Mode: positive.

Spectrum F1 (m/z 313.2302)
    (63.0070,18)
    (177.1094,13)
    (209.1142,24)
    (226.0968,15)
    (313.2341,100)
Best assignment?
Best ion formula, uncertain: C16H34NaO4+. This ion alone may not settle the call. Retention time: 146 s.

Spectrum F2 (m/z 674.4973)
    (57.0722,19)
    (87.0413,28)
    (89.0574,57)
    (100.1188,23)
    (103.0693,17)
    (117.0925,18)
    (131.0686,17) [C6H11O3+]
    (133.0853,78) [C6H13O3+]
    (155.1771,18)
    (177.1115,29) [C8H17O4+]
    (199.2099,17)
    (221.1434,23)
    (243.2359,22)
    (265.1628,21) [C12H25O6+]
    (288.2637,17)
    (657.4812,49) [C33H69O12+ (NH3 lost)]
    (658.4805,32)
    (674.5041,100) [C33H72NO12+ (precursor)]
What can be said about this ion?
Likely formula C33H68O12 ([M+NH4]+, ion C33H72NO12+). This scan alone may not settle the call. Estimated probability 0.85. Retention time: 146 s.
Chance of each structure for C33H68O12 [M+NH4]+: 0.29 CCCCCCCCCCCOCCOCCOCCOCCOCCOCCOCCOCCOCCOCCOCCO; 0.71 other

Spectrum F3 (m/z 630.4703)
    (57.0698,2) [C4H9+]
    (71.0858,1) [C5H11+]
    (85.1052,1)
    (87.0422,1) [C4H7O2+]
    (89.0583,7) [C4H9O2+]
    (113.1339,2)
    (117.0953,1)
    (133.0831,4)
    (177.1099,3) [C8H17O4+]
    (178.1143,1)
    (199.2072,1)
    (221.1355,4) [C10H21O5+]
    (243.2403,1)
    (287.2579,1) [C17H35O3+]
    (420.1313,1)
    (613.4487,5) [C31H65O11+ (NH3 lost)]
    (614.4521,2)
    (630.4782,100) [C31H68NO11+ (precursor)]
Best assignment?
Tentatively CCCCCCCCCCCOCCOCCOCCOCCOCCOCCOCCOCCOCCOCCO or a related isomer (C31H64O11, [M+NH4]+). Estimated probability 0.50. Retention time: 146 s.
Chance of each structure for C31H64O11 [M+NH4]+: 0.50 CCCCCCCCCCCOCCOCCOCCOCCOCCOCCOCCOCCOCCOCCO; 0.50 other

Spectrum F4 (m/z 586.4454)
    (71.0834,15)
    (85.0997,39) [C6H13+]
    (89.0590,100) [C4H9O2+]
    (99.1139,17)
    (117.0915,18) [C6H13O2+]
    (133.0860,72) [C6H13O3+]
    (134.0851,20)
    (135.0954,13)
    (162.1119,12) [C7H16NO3+]
    (177.1113,23) [C8H17O4+]
    (243.2275,26)
    (287.2552,24) [C17H35O3+]
    (288.2524,13) [C16H34NO3+]
    (415.2443,13)
    (569.4207,20) [C29H61O10+ (NH3 lost)]
    (569.4460,24)
    (570.4275,24)
    (586.4456,46) [C29H64NO10+ (precursor)]
What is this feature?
Tentatively CCCCCCCCCCCOCCOCCOCCOCCOCCOCCOCCOCCOCCO or a related isomer (C29H60O10, [M+NH4]+). Likely class: Organooxygen compounds. Estimated probability 0.56. Retention time: 148 s.
Chance of each structure for C29H60O10 [M+NH4]+: 0.56 CCCCCCCCCCCOCCOCCOCCOCCOCCOCCOCCOCCOCCO; 0.44 other

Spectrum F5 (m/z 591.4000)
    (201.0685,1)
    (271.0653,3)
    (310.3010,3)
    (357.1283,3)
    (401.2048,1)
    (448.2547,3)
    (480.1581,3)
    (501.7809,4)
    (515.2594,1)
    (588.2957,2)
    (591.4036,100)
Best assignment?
Best ion formula, uncertain: C29H60NaO10+. This ion alone may not settle the call. Retention time: 148 s.

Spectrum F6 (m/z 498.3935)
    (57.0322,7) [C3H5O+]
    (57.0700,8) [C4H9+]
    (85.1010,10) [C6H13+]
    (89.0588,50) [C4H9O2+]
    (133.0831,9)
    (133.0985,6)
    (153.1619,4) [C11H21+]
    (177.1091,4)
    (239.1514,5)
    (243.2270,6)
    (283.1725,9) [C12H27O7+]
    (287.2516,6)
    (327.1988,25) [C14H31O8+]
    (481.3752,63) [C25H53O8+ (NH3 lost)]
    (482.3747,24)
    (483.2447,10)
    (483.3851,5)
    (498.4009,100) [C25H56NO8+ (precursor)]
What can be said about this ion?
Tentatively CCCCCCCCCCCOCCOCCOCCOCCOCCOCCOCCO or a related isomer (C25H52O8, [M+NH4]+). Estimated probability 0.50. Retention time: 149 s.
Chance of each structure for C25H52O8 [M+NH4]+: 0.50 CCCCCCCCCCCOCCOCCOCCOCCOCCOCCOCCO; 0.50 other

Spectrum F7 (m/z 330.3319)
    (57.0701,50) [C4H9+]
    (58.0660,10)
    (62.0606,7)
    (69.0688,3)
    (70.0655,100)
    (71.0672,6)
    (71.0856,13) [C5H11+]
    (72.0904,2)
    (81.0327,11)
    (88.0753,49)
    (89.0793,2)
    (102.0903,3)
    (106.0849,34)
    (109.0244,3)
    (151.0576,2)
    (275.2906,2)
    (286.3055,3)
    (328.3110,2)
What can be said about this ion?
The ion is C20H44NO2+. This scan alone may not settle the call. Estimated probability 0.90. Retention time: 151 s.

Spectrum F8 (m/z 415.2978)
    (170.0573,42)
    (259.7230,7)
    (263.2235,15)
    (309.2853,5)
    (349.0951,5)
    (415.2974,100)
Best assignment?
Best ion formula, uncertain: C21H44NaO6+. This ion alone may not settle the call. Retention time: 151 s.

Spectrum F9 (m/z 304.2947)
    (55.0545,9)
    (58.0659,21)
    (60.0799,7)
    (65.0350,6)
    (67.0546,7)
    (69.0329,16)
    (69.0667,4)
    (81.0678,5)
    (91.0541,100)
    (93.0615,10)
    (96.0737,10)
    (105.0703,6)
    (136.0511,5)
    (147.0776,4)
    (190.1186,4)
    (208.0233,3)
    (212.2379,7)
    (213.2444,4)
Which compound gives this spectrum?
By mass alone: 91.0541 C7H7+, 67.0546 C5H7+, 60.0799 C3H10N+, 58.0659 C3H8N+, 55.0545 C4H7+. Possible markers: 91.0541 (benzyl or tropylium). Ranked ion formulas (unconfirmed): C16H38N3O2+ (69% of fragment height). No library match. Retention time: 155 s.

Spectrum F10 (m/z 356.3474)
    (55.0547,100) [C4H7+]
    (56.0548,8)
    (57.0700,26) [C4H9+]
    (58.0677,9)
    (68.0495,11) [C4H6N+]
    (69.0690,12) [C5H9+]
    (70.0660,54) [C4H8N+]
    (73.0455,8)
    (83.0835,12)
    (87.0436,17) [C4H7O2+]
    (88.0766,85) [C4H10NO+]
    (97.0984,10)
    (102.0912,15) [C5H12NO+]
    (106.0861,50) [C4H12NO2+]
    (109.1031,14)
    (118.0823,15)
    (197.2049,10)
    (282.0966,7)
Annotation?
Tentatively n-oleyldiethanolamine, CCCCCCCCC=CCCCCCCCCN(CCO)CCO or a related isomer (C22H45NO2, [M+H]+). Estimated probability 0.68. Retention time: 158 s.
Chance of each structure for C22H45NO2 [M+H]+: 0.68 n-oleyldiethanolamine, CCCCCCCCC=CCCCCCCCCN(CCO)CCO; 0.32 other

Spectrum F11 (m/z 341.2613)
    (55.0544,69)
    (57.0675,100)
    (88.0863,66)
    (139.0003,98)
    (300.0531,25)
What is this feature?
Best ion formula, uncertain: C18H38NaO4+. This ion alone may not settle the call. Retention time: 160 s.

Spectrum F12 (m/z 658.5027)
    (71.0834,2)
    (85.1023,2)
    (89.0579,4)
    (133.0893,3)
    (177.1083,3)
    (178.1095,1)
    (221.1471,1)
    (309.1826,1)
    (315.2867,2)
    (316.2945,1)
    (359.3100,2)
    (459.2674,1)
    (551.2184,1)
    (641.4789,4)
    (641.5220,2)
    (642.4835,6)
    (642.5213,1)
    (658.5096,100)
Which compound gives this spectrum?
Best ion formula, uncertain: C33H72NO11+. This scan alone may not settle the call. Retention time: 160 s.

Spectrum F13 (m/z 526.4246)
    (57.0701,100) [C4H9+]
    (69.0698,14) [C5H9+]
    (71.0857,48) [C5H11+]
    (73.0647,8) [C4H9O+]
    (85.0997,36) [C6H13+]
    (89.0585,99)
    (99.0048,10)
    (111.0437,7) [C6H7O2+]
    (125.1282,24)
    (133.0844,46)
    (136.1159,11)
    (186.1513,22)
    (195.1194,14)
    (202.0822,11)
    (267.1726,10) [C19H23O+]
    (284.2846,7)
    (385.9251,23)
    (388.1369,13)
Best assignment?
Best ion formula, uncertain: C34H56NO3+. This scan alone may not settle the call. Estimated probability 0.79. Retention time: 163 s.

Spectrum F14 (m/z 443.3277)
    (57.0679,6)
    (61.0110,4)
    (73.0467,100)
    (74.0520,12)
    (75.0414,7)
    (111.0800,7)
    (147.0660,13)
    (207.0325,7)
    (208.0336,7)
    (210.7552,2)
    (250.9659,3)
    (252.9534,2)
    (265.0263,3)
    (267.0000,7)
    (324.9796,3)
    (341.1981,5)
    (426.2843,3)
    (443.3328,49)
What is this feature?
Reads as siloxane background ion. Estimated probability 0.95. Retention time: 164 s.

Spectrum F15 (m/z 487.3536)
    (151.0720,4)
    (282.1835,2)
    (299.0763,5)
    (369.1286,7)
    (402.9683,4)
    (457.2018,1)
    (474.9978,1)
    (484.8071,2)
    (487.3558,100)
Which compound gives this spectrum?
Best ion formula, uncertain: C25H52NaO7+. This ion alone may not settle the call. Retention time: 164 s.

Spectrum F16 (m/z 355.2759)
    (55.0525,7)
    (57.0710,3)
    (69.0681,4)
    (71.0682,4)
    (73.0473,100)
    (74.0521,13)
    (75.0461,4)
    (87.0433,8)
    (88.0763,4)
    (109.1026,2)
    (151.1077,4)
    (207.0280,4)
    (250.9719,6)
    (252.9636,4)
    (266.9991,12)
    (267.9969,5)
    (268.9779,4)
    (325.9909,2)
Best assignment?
Reads as siloxane background ion. Estimated probability 0.95. Retention time: 165 s.

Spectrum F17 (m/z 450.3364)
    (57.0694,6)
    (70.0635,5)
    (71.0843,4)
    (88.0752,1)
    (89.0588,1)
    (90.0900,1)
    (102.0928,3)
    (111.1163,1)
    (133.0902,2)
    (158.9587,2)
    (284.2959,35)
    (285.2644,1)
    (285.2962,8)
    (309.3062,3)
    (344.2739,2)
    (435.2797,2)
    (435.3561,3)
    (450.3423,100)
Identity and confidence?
By mass alone: 71.0843 C5H11+, 70.0635 C4H8N+, 57.0694 C4H9+. No confident formula. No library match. Retention time: 170 s.

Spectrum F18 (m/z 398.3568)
    (55.0550,26) [C4H7+]
    (57.0684,13) [C4H9+]
    (69.0713,18) [C5H9+]
    (70.0631,27)
    (83.0469,6)
    (87.0444,100) [C4H7O2+]
    (88.0440,4)
    (88.0746,37) [C4H10NO+]
    (89.0783,4)
    (95.0808,7)
    (102.0948,8)
    (123.1127,9)
    (140.1420,4) [C9H18N+]
    (201.0860,6)
    (338.3380,16) [C22H44NO+ (C2H4O2 lost)]
    (339.3369,10)
    (340.3556,4) [C22H46NO+ (C2H2O2 lost)]
    (341.1335,5)
What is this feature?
Best ion formula, uncertain: C24H48NO3+. This scan alone may not settle the call. Estimated probability 0.51. Retention time: 170 s.
Chance of each structure for C24H48NO3 [M]+: 0.21 CCCCCCCCC=CCCCCCCCC(=O)OCC[N+](C)(C)CCO; 0.79 other

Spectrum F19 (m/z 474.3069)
    (251.0550,2)
    (306.1314,22)
    (307.1260,16)
    (309.0944,6)
    (359.2935,7)
    (361.2380,3)
    (362.1843,100) [C20H29NO3P+]
    (363.1864,24)
    (364.1915,9)
    (365.2648,8)
    (418.2491,56) [C24H37NO3P+ (C4H8 lost)]
    (419.2551,25)
    (419.9035,3)
    (474.3127,29) [C28H45NO3P+ (precursor)]
Which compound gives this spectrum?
Best ion formula, uncertain: C28H45NO3P+. Estimated probability 0.53. Retention time: 178 s.
Chance of each structure for C28H44NO3P [M+H]+: 0.13 CC(C)(C)c1ccc(OP(N)(=O)Oc2ccc(C(C)(C)C)cc2C(C)(C)C)c(C(C)(C)C)c1 (in silico); 0.87 other

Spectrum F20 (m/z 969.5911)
    (194.1137,10) [C9H17NNaO2+]
    (261.1849,8)
    (496.2941,100)
    (497.2949,58)
    (498.2757,10)
    (522.2215,4)
    (529.2764,10)
    (529.3766,27)
    (677.4006,12)
    (799.2701,16)
    (913.4254,5)
Annotation?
Best ion formula, uncertain: C56H88N2NaO6P2+. This ion alone may not settle the call. Estimated probability 0.75. Retention time: 178 s.

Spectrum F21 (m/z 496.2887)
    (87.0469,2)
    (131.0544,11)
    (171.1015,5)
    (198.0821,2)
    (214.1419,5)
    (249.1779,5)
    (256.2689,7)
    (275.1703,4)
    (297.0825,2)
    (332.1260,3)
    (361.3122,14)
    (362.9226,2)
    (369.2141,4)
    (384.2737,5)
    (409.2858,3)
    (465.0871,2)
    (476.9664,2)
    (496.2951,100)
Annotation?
Best ion formula, uncertain: C28H44NNaO3P+. This ion alone may not settle the call. Retention time: 180 s.

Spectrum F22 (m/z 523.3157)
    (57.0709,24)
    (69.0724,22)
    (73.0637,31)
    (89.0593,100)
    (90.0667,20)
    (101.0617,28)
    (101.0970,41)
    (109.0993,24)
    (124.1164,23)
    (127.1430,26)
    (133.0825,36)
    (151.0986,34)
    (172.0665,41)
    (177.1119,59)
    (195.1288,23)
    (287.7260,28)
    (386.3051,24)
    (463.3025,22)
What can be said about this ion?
By mass alone: 101.0970 C6H13O+, 89.0593 C4H9O2+, 57.0709 C4H9+. Possible markers: 89.0593 (polyethylene glycol unit). No confident formula. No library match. Retention time: 180 s.

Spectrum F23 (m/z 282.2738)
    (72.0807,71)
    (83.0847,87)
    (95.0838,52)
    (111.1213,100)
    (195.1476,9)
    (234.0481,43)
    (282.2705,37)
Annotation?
By mass alone: 72.0807 C4H10N+. No confident formula. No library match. Retention time: 183 s.

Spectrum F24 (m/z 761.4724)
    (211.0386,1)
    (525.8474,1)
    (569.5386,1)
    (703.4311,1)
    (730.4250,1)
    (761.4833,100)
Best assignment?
Best ion formula, uncertain: C41H70NaO11+. This ion alone may not settle the call. Retention time: 186 s.

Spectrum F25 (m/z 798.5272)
    (55.0537,10) [C4H7+]
    (93.0725,8)
    (97.0594,13)
    (117.0910,13) [C6H13O2+]
    (145.0649,9) [C10H9O+]
    (175.1346,12)
    (265.2138,13) [C17H29O2+]
    (273.1119,14) [C16H17O4+]
    (420.2597,11) [C20H38NO8+]
    (489.3187,11) [C29H45O6+]
    (496.3259,13) [C27H46NO7+]
    (668.4601,8) [C33H66NO12+]
    (671.4525,31) [C40H63O8+]
    (672.4839,13)
    (731.4738,28) [C42H67O10+ (CH9NO2 lost)]
    (732.4867,17) [C38H70NO12+ (C5H6 lost)]
    (750.4667,8)
    (798.5319,100) [C43H76NO12+ (precursor)]
Which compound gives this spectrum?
Best ion formula, uncertain: C43H76NO12+. This scan alone may not settle the call. Estimated probability 0.78. Retention time: 195 s.

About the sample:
Species: Antarctic bacteria
Mass spectrometer: Agilent QTOF
Study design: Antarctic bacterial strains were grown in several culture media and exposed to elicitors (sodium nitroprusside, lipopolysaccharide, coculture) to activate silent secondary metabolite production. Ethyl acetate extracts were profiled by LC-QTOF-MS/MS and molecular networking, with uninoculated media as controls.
Treatment: sodium nitroprusside (SNP)
Data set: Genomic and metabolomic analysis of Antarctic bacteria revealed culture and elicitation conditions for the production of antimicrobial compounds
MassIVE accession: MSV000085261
